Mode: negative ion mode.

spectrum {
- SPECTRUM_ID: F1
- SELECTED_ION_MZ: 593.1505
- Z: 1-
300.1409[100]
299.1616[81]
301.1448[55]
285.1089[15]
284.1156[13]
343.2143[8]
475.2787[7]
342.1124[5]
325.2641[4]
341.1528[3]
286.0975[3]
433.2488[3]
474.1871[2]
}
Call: Ion formula probably C27H29O15-. This ion alone may not settle the call. RT = 46.7 min Collision energy 35.

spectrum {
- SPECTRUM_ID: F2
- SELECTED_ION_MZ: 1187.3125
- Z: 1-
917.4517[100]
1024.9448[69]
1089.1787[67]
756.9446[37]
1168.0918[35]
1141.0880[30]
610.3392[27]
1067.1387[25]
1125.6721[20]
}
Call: Ion formula probably C54H59O30-. This ion alone may not settle the call. Some main peaks are unassigned, so the spectrum may be mixed. RT = 46.7 min Collision energy 35.

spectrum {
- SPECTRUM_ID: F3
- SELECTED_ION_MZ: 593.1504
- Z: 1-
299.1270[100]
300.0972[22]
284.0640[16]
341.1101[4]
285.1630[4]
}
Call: Ion formula probably C27H29O15-. This ion alone may not settle the call. RT = 46.7 min Collision energy 35.

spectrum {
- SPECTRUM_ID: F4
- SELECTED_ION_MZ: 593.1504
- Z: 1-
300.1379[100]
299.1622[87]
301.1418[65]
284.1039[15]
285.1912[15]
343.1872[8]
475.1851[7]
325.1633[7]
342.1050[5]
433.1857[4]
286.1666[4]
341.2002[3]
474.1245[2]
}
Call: Ion formula probably C27H29O15-. This ion alone may not settle the call. RT = 46.8 min Collision energy 35.

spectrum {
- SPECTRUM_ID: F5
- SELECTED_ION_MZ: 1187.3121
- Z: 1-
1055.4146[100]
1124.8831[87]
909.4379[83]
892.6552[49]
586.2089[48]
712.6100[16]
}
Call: Ion formula probably C54H59O30-. A better scan would help confirm this. Some main peaks are unassigned, so the spectrum may be mixed. RT = 46.8 min Collision energy 35.

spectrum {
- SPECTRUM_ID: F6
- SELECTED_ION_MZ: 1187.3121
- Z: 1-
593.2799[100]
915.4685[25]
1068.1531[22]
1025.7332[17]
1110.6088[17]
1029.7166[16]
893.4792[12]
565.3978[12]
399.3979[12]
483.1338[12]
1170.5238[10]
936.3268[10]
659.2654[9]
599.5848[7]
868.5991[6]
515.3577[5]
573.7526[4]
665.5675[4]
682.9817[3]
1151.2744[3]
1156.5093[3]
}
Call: Ion formula probably C54H59O30-. A better scan would help confirm this. Some main peaks are unassigned, so the spectrum may be mixed. RT = 46.8 min Collision energy 35.

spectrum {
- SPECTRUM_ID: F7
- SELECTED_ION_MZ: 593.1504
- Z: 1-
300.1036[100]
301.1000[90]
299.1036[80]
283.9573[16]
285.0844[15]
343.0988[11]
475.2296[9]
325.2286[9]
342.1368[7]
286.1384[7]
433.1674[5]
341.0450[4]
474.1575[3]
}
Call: Composition C27H29O15-; not identified further. A better scan would help confirm this. RT = 46.8 min Collision energy 35.

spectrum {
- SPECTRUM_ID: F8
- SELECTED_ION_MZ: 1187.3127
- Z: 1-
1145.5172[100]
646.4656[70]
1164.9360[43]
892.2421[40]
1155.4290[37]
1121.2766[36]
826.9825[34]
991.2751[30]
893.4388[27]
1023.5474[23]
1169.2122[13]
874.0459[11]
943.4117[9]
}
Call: Ion formula probably C54H59O30-. A better scan would help confirm this. Some main peaks are unassigned, so the spectrum may be mixed. RT = 46.8 min Collision energy 35.

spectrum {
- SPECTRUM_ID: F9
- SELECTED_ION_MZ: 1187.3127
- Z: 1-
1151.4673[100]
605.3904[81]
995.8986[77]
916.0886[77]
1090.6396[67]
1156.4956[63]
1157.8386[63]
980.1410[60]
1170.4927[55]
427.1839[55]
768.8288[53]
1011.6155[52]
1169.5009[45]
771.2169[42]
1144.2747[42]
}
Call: Ion formula probably C54H59O30-. A better scan would help confirm this. Some main peaks are unassigned, so the spectrum may be mixed. RT = 46.8 min Collision energy 35.

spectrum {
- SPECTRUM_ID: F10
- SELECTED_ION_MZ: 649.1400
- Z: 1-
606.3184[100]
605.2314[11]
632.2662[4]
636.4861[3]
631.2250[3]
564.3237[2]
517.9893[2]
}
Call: Ion formula probably C29H29O17-. A better scan would help confirm this. Some main peaks are unassigned, so the spectrum may be mixed. RT = 46.9 min Collision energy 35.

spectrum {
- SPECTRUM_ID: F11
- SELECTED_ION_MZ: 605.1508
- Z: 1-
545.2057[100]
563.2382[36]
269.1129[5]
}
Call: Composition C28H29O15-; not identified further. A better scan would help confirm this. Some main peaks are unassigned, so the spectrum may be mixed. RT = 46.9 min Collision energy 35.

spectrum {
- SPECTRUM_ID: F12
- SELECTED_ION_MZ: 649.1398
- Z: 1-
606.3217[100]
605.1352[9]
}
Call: Ion formula probably C29H29O17-. A better scan would help confirm this. Some main peaks are unassigned, so the spectrum may be mixed. RT = 46.9 min Collision energy 35.

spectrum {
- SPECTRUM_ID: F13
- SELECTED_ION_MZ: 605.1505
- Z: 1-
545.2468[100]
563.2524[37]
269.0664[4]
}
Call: Composition C28H29O15-; not identified further. A better scan would help confirm this. Some main peaks are unassigned, so the spectrum may be mixed. RT = 46.9 min Collision energy 35.

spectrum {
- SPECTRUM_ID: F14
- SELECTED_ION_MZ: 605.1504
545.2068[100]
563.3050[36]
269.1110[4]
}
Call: Composition C28H29O15-; not identified further. A better scan would help confirm this. Some main peaks are unassigned, so the spectrum may be mixed. RT = 46.9 min Collision energy 35.

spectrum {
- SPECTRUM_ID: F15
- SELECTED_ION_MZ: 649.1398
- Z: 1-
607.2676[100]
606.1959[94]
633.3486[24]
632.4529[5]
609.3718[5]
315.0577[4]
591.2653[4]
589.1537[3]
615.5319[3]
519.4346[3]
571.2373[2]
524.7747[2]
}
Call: Ion formula probably C29H29O17-. A better scan would help confirm this. Some main peaks are unassigned, so the spectrum may be mixed. RT = 46.9 min Collision energy 35.

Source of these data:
Listed for the study as a whole: Petroselinum crispum, blank sample
Acquired on: LTQ-FT (Thermo Fisher Scientific)
Run details: treatment: cultivation shelf grown, 15N labeled; organism: Petroselinum crispum; cultivar: Paramount; tissue: shoot
Dataset: LC-MS analysis of parsley
